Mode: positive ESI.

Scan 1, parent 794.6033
strong (>30%): 735.5293 [C41H77NaO7P+] 146.9818 [C2H5NaO4P+] 184.0733
medium (5-30%): 307.2993 [C21H39O+] 589.5551 611.5379 794.6036 [C44H86NNaO7P+ (precursor)] 279.2680 [C19H35O+]
weak (<5%): 95.0853 [C7H11+] 121.1010 [C9H13+] 135.1169 [C10H15+] 109.1010 97.1009 97.0645
Annotation: Tentatively the lipid PC O-36:2 (C44H86NO7P, [M+Na]+). RT = 60.6 min

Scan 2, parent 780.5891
strong (>30%): 392.3315 [C28H42N+] 389.3589
medium (5-30%): 762.6537 639.6381
Annotation: Best ion formula, uncertain: C45H83NO7P+. RT = 60.4 min

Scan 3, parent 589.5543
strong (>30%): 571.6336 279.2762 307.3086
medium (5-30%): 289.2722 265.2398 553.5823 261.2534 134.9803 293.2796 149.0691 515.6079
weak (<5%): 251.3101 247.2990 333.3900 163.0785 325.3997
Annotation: Composition C39H73O3+; not identified further. This scan alone may not settle the call. Some main peaks are unassigned, so the spectrum may be mixed. RT = 60.4 min

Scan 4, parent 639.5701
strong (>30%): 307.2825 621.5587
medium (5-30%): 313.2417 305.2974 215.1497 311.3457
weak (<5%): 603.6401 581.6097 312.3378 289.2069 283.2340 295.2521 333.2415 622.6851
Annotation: Best ion formula, uncertain: C43H75O3+. This scan alone may not settle the call. Some main peaks are unassigned, so the spectrum may be mixed. RT = 60.3 min

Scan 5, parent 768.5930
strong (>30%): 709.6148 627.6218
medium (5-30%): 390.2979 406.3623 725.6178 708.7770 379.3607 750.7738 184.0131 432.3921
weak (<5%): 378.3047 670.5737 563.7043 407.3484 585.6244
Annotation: Best ion formula, uncertain: C44H83NO7P+. This scan alone may not settle the call. RT = 60.1 min

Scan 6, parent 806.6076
strong (>30%): 446.4032 665.6484 [C46H83NO+•]
medium (5-30%): 361.3201 788.6763 392.3501 415.3688
Annotation: Best ion formula, uncertain: C47H85NO7P+. This scan alone may not settle the call. RT = 61.0 min

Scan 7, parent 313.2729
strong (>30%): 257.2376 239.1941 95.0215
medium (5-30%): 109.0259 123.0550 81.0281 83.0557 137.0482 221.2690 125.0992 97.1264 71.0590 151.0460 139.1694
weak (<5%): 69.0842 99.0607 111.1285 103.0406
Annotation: Best ion formula, uncertain: C19H37O3+. This scan alone may not settle the call. Some main peaks are unassigned, so the spectrum may be mixed. RT = 61.0 min

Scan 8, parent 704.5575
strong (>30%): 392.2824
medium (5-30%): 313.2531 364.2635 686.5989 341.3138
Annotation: Composition C39H79NO7P+; not identified further. This scan alone may not settle the call. Some main peaks are unassigned, so the spectrum may be mixed. RT = 60.6 min

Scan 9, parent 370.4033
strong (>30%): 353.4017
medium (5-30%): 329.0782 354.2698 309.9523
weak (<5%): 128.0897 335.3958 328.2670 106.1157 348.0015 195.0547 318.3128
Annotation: Best ion formula, uncertain: C24H52NO+. RT = 60.1 min

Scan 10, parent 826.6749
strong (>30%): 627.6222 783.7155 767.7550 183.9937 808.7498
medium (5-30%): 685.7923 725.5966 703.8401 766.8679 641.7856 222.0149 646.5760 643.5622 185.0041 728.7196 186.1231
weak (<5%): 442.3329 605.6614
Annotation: Best ion formula, uncertain: C48H92NO9+. This scan alone may not settle the call. Some main peaks are unassigned, so the spectrum may be mixed. RT = 60.3 min

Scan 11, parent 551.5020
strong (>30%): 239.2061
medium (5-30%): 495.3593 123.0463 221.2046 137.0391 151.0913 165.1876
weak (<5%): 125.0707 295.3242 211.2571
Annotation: Best ion formula, uncertain: C35H67O4+. This scan alone may not settle the call. Some main peaks are unassigned, so the spectrum may be mixed. RT = 60.9 min

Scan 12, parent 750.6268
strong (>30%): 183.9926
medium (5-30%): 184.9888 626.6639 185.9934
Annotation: Best ion formula, uncertain: C42H87NO7P+. What was isolated is the M+2 isotope of that ion. RT = 60.8 min

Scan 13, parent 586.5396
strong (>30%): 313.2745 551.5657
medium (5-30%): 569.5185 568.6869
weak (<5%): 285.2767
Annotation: Best ion formula, uncertain: C35H72NO5+. RT = 60.9 min

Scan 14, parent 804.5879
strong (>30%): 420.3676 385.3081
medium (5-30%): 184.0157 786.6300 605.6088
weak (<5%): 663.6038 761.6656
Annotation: Composition C47H83NO7P+; not identified further. This scan alone may not settle the call. RT = 60.6 min

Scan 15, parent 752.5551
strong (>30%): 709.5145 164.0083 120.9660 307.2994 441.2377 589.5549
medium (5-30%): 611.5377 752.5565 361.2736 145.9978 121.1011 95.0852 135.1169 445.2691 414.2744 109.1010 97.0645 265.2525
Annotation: Neutral losses: C2H8NO4P to 611.5377. By mass alone: 135.1169 C10H15+, 121.1011 C9H13+, 109.1010 C8H13+, 97.0645 C6H9O+, 95.0852 C7H11+. RT = 60.7 min

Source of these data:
Source: Homo sapiens
Mass spectrometer: LTQ Orbitrap Velos
Material: Calu-3 2B4 cells
Time: 0 hours
Treatment: mock infection
Method: lipidomics, positive mode
Data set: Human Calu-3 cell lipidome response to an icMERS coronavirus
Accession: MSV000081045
